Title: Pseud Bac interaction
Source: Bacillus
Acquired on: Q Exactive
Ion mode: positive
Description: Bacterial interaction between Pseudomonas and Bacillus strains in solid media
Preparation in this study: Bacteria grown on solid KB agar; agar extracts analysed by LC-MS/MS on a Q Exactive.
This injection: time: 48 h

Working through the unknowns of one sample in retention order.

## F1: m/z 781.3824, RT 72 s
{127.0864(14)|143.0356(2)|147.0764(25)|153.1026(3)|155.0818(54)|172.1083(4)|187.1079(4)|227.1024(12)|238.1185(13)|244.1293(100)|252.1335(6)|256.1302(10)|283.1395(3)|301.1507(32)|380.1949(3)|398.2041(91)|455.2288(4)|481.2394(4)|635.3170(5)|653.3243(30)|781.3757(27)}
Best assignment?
Fragments with one fitting formula: 147.0764 C5H11N2O3+. No confident formula. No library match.

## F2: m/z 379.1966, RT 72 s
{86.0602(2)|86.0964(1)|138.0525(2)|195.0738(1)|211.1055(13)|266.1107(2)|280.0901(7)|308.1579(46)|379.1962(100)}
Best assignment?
Ion formula probably C16H28N4NaO5+. Estimated probability 0.66.
Fragment ions: m/z 379.1962 precursor | m/z 308.1579 C13H23N3NaO4+ (loss of C3H5NO) | m/z 280.0901 C10H15N3NaO5+ (loss of C6H13N) | m/z 211.1055 C8H16N2NaO3+ | m/z 86.0602 C4H8NO+

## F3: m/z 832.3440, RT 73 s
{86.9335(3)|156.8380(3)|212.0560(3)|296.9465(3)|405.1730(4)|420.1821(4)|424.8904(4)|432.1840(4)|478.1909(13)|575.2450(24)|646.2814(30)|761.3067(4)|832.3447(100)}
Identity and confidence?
Ion formula probably C34H51N9NaO14+. This ion alone may not settle the call. Estimated probability 0.73.
Fragment ions: m/z 832.3447 precursor | m/z 761.3067 C31H46N8NaO13+ (loss of C3H5NO)

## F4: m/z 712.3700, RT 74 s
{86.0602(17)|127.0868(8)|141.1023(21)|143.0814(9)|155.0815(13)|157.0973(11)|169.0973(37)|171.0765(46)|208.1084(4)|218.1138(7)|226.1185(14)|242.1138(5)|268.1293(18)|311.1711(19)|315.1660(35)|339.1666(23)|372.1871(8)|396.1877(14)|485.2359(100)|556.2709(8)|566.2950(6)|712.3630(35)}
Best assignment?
Fragments with one fitting formula: 169.0973 C8H13N2O2+, 157.0973 C7H13N2O2+, 143.0814 C6H11N2O2+, 141.1023 C7H13N2O+, 86.0602 C4H8NO+. No confident formula. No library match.

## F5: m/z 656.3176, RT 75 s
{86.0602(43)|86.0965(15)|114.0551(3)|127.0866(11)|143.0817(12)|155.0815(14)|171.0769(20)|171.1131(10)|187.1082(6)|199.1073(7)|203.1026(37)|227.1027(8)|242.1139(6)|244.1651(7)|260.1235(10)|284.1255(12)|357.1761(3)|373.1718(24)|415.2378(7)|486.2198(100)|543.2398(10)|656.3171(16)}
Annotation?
Fragments with one fitting formula: 171.1131 C8H15N2O2+, 143.0817 C6H11N2O2+, 86.0965 C5H12N+, 86.0602 C4H8NO+. Tentative formulas, best first: C34H46N3O10+ (94% of fragment height). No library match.

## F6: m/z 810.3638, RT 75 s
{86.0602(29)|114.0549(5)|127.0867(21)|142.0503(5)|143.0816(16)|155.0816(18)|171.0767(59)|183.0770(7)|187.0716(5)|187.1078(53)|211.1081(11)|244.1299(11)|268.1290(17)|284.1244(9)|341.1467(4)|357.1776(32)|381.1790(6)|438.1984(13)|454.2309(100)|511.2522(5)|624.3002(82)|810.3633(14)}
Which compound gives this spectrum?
Ion C34H52N9O14+, likely [M+H]+ of C34H51N9O14; structure open. Estimated probability 0.76.
Fragment ions: m/z 810.3633 precursor | m/z 381.1790 C18H21N8O2+ | m/z 284.1244 C12H18N3O5+ | m/z 268.1290 C12H18N3O4+ | m/z 211.1081 C10H15N2O3+ | m/z 187.1078 C8H15N2O3+ | m/z 187.0716 C7H11N2O4+ | m/z 183.0770 C8H11N2O3+ | m/z 143.0816 C6H11N2O2+ | m/z 142.0503 C6H8NO3+ | m/z 114.0549 C5H8NO2+ | m/z 86.0602 C4H8NO+
Ranked candidates for C34H51N9O14 [M+H]+: 0.14 CC(NC(=O)C1CCCN1C(=O)CNC(=O)C1CC(O)CN1C(=O)C1CCCN1C(=O)CNC(=O)C1CC(O)CN1C(=O)C(CCC(=O)O)NC(=O)CN)C(=O)O (in silico) | 0.86 something else

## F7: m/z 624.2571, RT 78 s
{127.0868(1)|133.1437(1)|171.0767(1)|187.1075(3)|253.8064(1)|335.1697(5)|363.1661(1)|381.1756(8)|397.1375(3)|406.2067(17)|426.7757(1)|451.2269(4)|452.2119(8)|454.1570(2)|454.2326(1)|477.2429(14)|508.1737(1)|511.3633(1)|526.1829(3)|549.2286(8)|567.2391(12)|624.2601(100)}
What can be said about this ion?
Ion formula probably C24H39N7NaO11+. Estimated probability 0.64.
Fragment ions: m/z 624.2601 precursor | m/z 549.2286 C22H34N6NaO9+ (loss of C2H5NO2) | m/z 397.1375 C19H22N2NaO6+ | m/z 187.1075 C8H15N2O3+

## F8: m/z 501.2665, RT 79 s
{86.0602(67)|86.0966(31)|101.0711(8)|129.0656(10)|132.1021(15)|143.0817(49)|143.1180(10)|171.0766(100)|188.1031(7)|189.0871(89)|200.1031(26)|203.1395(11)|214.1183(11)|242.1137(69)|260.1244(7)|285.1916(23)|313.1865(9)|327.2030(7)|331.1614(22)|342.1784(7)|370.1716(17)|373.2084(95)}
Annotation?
Ion formula probably C21H37N6O8+. A better scan would help confirm this. Estimated probability 0.73.
Fragment ions: m/z 373.2084 C16H29N4O6+ | m/z 370.1716 C15H24N5O6+ | m/z 342.1784 C14H24N5O5+ | m/z 331.1614 C13H23N4O6+ | m/z 327.2030 C15H27N4O4+ | m/z 285.1916 C13H25N4O3+ | m/z 260.1244 C10H18N3O5+ | m/z 242.1137 C10H16N3O4+ | m/z 214.1183 C9H16N3O3+ | m/z 203.1395 C9H19N2O3+ | m/z 200.1031 C8H14N3O3+ | m/z 189.0871 C7H13N2O4+ | m/z 188.1031 C7H14N3O3+ | m/z 143.1180 C7H15N2O+ | m/z 143.0817 C6H11N2O2+ | m/z 132.1021 C6H14NO2+ | m/z 129.0656 C5H9N2O2+ | m/z 101.0711 C4H9N2O+ | m/z 86.0966 C5H12N+ | m/z 86.0602 C4H8NO+

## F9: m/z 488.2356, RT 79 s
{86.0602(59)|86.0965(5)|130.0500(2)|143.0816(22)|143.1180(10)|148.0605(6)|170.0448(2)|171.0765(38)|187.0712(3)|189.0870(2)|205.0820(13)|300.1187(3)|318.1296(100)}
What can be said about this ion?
[M+H]+ of C20H33N5O9; a weak lead is CC(C)CC(NC(=O)CN)C(=O)N1CC(O)CC1C(=O)NCC(=O)NC(CCC(=O)O)C(=O)O or something close to it. Estimated probability 0.52.
Fragment ions: m/z 318.1296 C12H20N3O7+ | m/z 205.0820 C7H13N2O5+ | m/z 148.0605 C5H10NO4+ | m/z 143.1180 C7H15N2O+ | m/z 143.0816 C6H11N2O2+ | m/z 86.0965 C5H12N+ | m/z 86.0602 C4H8NO+
Ranked candidates for C20H33N5O9 [M+H]+: 0.41 CC(C)CC(NC(=O)CN)C(=O)N1CC(O)CC1C(=O)NCC(=O)NC(CCC(=O)O)C(=O)O | 0.04 CCC(C)C(NC(=O)CN)C(=O)N1CC(O)CC1C(=O)NCC(=O)NC(CCC(=O)O)C(=O)O (in silico) | 0.55 something else

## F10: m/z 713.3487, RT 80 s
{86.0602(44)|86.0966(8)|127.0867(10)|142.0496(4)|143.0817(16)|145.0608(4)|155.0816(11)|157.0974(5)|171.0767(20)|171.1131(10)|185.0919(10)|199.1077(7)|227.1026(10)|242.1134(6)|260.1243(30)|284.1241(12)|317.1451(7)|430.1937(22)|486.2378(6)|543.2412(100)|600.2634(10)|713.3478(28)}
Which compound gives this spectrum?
Fragments with one fitting formula: 171.1131 C8H15N2O2+, 157.0974 C7H13N2O2+, 143.0817 C6H11N2O2+, 86.0966 C5H12N+, 86.0602 C4H8NO+. No confident formula. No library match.

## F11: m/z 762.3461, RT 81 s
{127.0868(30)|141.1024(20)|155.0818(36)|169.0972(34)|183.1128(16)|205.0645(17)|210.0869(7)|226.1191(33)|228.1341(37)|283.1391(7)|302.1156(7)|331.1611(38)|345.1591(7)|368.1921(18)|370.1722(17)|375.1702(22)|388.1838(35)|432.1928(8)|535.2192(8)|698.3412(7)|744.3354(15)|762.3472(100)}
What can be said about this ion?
Ion formula probably C30H52N9O12S+. Estimated probability 0.63.
Fragment ions: m/z 762.3472 precursor | m/z 744.3354 C30H50N9O11S+ (loss of H2O) | m/z 302.1156 C16H12N7+ | m/z 283.1391 C11H23O8+ | m/z 228.1341 C10H18N3O3+ | m/z 210.0869 C9H12N3O3+ | m/z 141.1024 C7H13N2O+

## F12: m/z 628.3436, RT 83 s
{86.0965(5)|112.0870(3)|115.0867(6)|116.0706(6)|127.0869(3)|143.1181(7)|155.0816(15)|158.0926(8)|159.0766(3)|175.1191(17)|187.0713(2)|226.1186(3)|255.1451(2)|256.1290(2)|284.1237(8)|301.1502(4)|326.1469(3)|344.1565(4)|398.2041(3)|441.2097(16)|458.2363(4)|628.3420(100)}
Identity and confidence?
Ion C26H46N9O9+, likely [M+H]+ of C26H45N9O9; structure open. Estimated probability 0.87.
Fragment ions: m/z 628.3420 precursor | m/z 458.2363 C18H32N7O7+ | m/z 441.2097 C18H29N6O7+ | m/z 398.2041 C17H28N5O6+ | m/z 344.1565 C13H22N5O6+ | m/z 284.1237 C12H18N3O5+ | m/z 256.1290 C11H18N3O4+ | m/z 255.1451 C11H19N4O3+ | m/z 226.1186 C10H16N3O3+ | m/z 187.0713 C7H11N2O4+ | m/z 175.1191 C6H15N4O2+ | m/z 159.0766 C6H11N2O3+ | m/z 158.0926 C6H12N3O2+ | m/z 143.1181 C7H15N2O+ | m/z 116.0706 C5H10NO2+ | m/z 115.0867 C5H11N2O+ | m/z 112.0870 C5H10N3+ | m/z 86.0965 C5H12N+

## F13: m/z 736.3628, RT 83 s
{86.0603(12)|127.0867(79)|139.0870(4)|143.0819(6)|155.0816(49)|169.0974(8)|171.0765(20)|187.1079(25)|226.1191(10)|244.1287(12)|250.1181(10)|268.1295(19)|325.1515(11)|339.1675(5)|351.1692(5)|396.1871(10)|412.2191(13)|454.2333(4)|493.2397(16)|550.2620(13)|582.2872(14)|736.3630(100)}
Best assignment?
Ion C32H50N9O11+, likely [M+H]+ of C32H49N9O11; structure open. Estimated probability 0.78.
Fragment ions: m/z 736.3630 precursor | m/z 582.2872 C25H40N7O9+ | m/z 550.2620 C24H36N7O8+ | m/z 454.2333 C25H32N3O5+ | m/z 268.1295 C12H18N3O4+ | m/z 250.1181 C12H16N3O3+ | m/z 244.1287 C10H18N3O4+ | m/z 226.1191 C10H16N3O3+ | m/z 187.1079 C8H15N2O3+ | m/z 169.0974 C8H13N2O2+ | m/z 143.0819 C6H11N2O2+ | m/z 139.0870 C7H11N2O+ | m/z 86.0603 C4H8NO+
Ranked candidates for C32H49N9O11 [M+H]+: 0.16 CC(NC(=O)C1CCCN1C(=O)CNC(=O)C(C)NC(=O)C1CCCN1C(=O)CNC(=O)C1CC(O)CN1C(=O)C1CCCN1C(=O)CN)C(=O)O (in silico) | 0.84 something else

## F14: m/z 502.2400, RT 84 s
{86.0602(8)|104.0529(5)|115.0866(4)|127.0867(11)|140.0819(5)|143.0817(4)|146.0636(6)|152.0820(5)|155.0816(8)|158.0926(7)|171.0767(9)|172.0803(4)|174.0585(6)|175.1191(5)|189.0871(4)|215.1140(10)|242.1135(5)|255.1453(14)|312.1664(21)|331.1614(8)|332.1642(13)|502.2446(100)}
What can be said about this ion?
Fragments with one fitting formula: 158.0926 C6H12N3O2+, 152.0820 C7H10N3O+, 143.0817 C6H11N2O2+, 140.0819 C6H10N3O+, 115.0866 C5H11N2O+, 86.0602 C4H8NO+. No confident formula. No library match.

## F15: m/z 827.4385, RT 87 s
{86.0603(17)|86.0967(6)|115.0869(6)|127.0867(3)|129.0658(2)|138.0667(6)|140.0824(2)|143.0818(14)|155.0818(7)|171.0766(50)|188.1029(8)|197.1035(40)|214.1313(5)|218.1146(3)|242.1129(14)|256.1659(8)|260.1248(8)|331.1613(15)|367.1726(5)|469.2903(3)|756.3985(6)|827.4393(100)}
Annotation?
Fragments with one fitting formula: 143.0818 C6H11N2O2+, 115.0869 C5H11N2O+, 86.0967 C5H12N+, 86.0603 C4H8NO+. No confident formula. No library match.

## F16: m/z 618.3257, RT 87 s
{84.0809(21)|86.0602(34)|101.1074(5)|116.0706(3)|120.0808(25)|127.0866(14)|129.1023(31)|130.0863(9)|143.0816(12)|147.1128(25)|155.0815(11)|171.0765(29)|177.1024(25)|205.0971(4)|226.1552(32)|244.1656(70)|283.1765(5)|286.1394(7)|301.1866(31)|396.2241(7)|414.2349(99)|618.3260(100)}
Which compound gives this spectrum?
Likely NCCCCC(NC(=O)C1CCCN1C(=O)CNC(=O)C1CC(O)CN1C(=O)C(Cc1ccccc1)NC(=O)CN)C(=O)O or a close isomer (C29H43N7O8, [M+H]+). Likely class: Carboxylic acids and derivatives. Estimated probability 0.75.
Fragment ions: m/z 618.3260 precursor | m/z 414.2349 C18H32N5O6+ | m/z 396.2241 C18H30N5O5+ | m/z 301.1866 C13H25N4O4+ | m/z 286.1394 C12H20N3O5+ | m/z 283.1765 C13H23N4O3+ | m/z 244.1656 C11H22N3O3+ | m/z 226.1552 C11H20N3O2+ | m/z 205.0971 C11H13N2O2+ | m/z 177.1024 C10H13N2O+ | m/z 147.1128 C6H15N2O2+ | m/z 143.0816 C6H11N2O2+ | m/z 130.0863 C6H12NO2+ | m/z 129.1023 C6H13N2O+ | m/z 120.0808 C8H10N+ | m/z 101.1074 C5H13N2+ | m/z 86.0602 C4H8NO+ | m/z 84.0809 C5H10N+
Ranked candidates for C29H43N7O8 [M+H]+: 0.75 NCCCCC(NC(=O)C1CCCN1C(=O)CNC(=O)C1CC(O)CN1C(=O)C(Cc1ccccc1)NC(=O)CN)C(=O)O | 0.25 something else

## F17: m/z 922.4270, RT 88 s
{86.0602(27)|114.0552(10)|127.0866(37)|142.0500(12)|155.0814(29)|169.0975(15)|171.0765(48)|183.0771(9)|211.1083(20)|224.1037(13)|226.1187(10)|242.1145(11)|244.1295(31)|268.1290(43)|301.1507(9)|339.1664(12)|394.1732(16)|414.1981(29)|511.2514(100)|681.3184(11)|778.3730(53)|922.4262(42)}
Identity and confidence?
Ion C39H60N11O15+, likely [M+H]+ of C39H59N11O15; structure open. Estimated probability 0.75.
Fragment ions: m/z 922.4262 precursor | m/z 778.3730 C34H52N9O12+ | m/z 268.1290 C12H18N3O4+ | m/z 244.1295 C10H18N3O4+ | m/z 226.1187 C10H16N3O3+ | m/z 224.1037 C10H14N3O3+ | m/z 211.1083 C10H15N2O3+ | m/z 183.0771 C8H11N2O3+ | m/z 169.0975 C8H13N2O2+ | m/z 142.0500 C6H8NO3+ | m/z 114.0552 C5H8NO2+ | m/z 86.0602 C4H8NO+
Ranked candidates for C39H59N11O15 [M+H]+: 0.10 CC(NC(=O)C1CCCN1C(=O)CNC(=O)C1CC(O)CN1C(=O)C1CCCN1C(=O)CNC(=O)C1CC(O)CN1C(=O)C1CCCN1C(=O)CNC(=O)C(N)CO)C(=O)NCC(=O)O (in silico) | 0.90 something else

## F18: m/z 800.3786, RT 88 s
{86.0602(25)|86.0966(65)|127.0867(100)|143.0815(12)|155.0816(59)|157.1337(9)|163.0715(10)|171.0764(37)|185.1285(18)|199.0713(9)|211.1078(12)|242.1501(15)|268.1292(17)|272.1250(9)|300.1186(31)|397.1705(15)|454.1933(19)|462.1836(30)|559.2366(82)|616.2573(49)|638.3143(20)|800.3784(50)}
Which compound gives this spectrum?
Ion C33H54N9O14+, likely [M+H]+ of C33H53N9O14; structure open. Likely class: Polypeptides. Estimated probability 0.78.
Fragment ions: m/z 800.3784 precursor | m/z 616.2573 C24H38N7O12+ | m/z 559.2366 C22H35N6O11+ | m/z 300.1186 C12H18N3O6+ | m/z 268.1292 C12H18N3O4+ | m/z 242.1501 C11H20N3O3+ | m/z 211.1078 C10H15N2O3+ | m/z 199.0713 C8H11N2O4+ | m/z 185.1285 C9H17N2O2+ | m/z 163.0715 C5H11N2O4+ | m/z 157.1337 C8H17N2O+ | m/z 143.0815 C6H11N2O2+ | m/z 86.0966 C5H12N+ | m/z 86.0602 C4H8NO+

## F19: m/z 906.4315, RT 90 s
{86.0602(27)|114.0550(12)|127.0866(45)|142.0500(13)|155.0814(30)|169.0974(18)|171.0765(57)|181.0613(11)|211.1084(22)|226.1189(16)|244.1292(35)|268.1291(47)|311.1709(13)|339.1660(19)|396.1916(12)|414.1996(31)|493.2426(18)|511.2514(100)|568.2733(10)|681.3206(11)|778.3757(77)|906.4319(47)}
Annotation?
Ion formula probably C39H60N11O14+. Estimated probability 0.52.
Fragment ions: m/z 906.4319 precursor | m/z 681.3206 C29H45N8O11+ | m/z 396.1916 C22H26N3O4+ | m/z 268.1291 C12H18N3O4+ | m/z 244.1292 C10H18N3O4+ | m/z 226.1189 C10H16N3O3+ | m/z 211.1084 C10H15N2O3+ | m/z 181.0613 C8H9N2O3+ | m/z 169.0974 C8H13N2O2+ | m/z 142.0500 C6H8NO3+ | m/z 114.0550 C5H8NO2+ | m/z 86.0602 C4H8NO+

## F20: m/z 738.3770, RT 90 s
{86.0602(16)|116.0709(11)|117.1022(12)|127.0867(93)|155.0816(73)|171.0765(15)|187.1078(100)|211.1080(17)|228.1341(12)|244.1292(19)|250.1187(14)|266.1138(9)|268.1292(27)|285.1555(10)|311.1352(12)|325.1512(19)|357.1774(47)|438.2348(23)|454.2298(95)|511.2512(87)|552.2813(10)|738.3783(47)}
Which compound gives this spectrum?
Ion C32H52N9O11+, likely [M+H]+ of C32H51N9O11; structure open. Estimated probability 0.75.
Fragment ions: m/z 738.3783 precursor | m/z 511.2512 C22H35N6O8+ | m/z 311.1352 C13H19N4O5+ | m/z 268.1292 C12H18N3O4+ | m/z 266.1138 C12H16N3O4+ | m/z 250.1187 C12H16N3O3+ | m/z 244.1292 C10H18N3O4+ | m/z 228.1341 C10H18N3O3+ | m/z 211.1080 C10H15N2O3+ | m/z 187.1078 C8H15N2O3+ | m/z 117.1022 C5H13N2O+ | m/z 116.0709 C5H10NO2+ | m/z 86.0602 C4H8NO+

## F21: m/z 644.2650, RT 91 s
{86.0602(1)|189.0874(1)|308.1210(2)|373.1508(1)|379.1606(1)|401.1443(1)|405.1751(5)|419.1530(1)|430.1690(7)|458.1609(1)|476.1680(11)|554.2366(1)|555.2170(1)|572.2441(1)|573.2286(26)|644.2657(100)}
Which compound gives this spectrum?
Ion C27H39N7NaO10+, likely [M+Na]+ of C27H39N7O10; structure open. This ion alone may not settle the call. Estimated probability 0.88.
Fragment ions: m/z 644.2657 precursor | m/z 458.1609 C14H25N7NaO9+

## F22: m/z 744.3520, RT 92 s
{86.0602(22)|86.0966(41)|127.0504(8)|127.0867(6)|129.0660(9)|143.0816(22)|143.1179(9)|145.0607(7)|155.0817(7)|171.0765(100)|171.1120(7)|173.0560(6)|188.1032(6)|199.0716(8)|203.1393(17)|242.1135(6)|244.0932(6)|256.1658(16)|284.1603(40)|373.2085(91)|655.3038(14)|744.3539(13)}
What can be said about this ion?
Ion formula probably C30H50N9O13+. Estimated probability 0.58.
Fragment ions: m/z 744.3539 precursor | m/z 655.3038 C27H43N8O11+ (loss of C3H7NO2) | m/z 284.1603 C13H22N3O4+ | m/z 256.1658 C12H22N3O3+ | m/z 244.0932 C9H14N3O5+ | m/z 242.1135 C10H16N3O4+ | m/z 203.1393 C9H19N2O3+ | m/z 199.0716 C8H11N2O4+ | m/z 188.1032 C7H14N3O3+ | m/z 173.0560 C6H9N2O4+ | m/z 171.1120 C8H15N2O2+ | m/z 145.0607 C5H9N2O3+ | m/z 143.1179 C7H15N2O+ | m/z 143.0816 C6H11N2O2+ | m/z 129.0660 C5H9N2O2+ | m/z 127.0504 C5H7N2O2+ | m/z 86.0966 C5H12N+ | m/z 86.0602 C4H8NO+
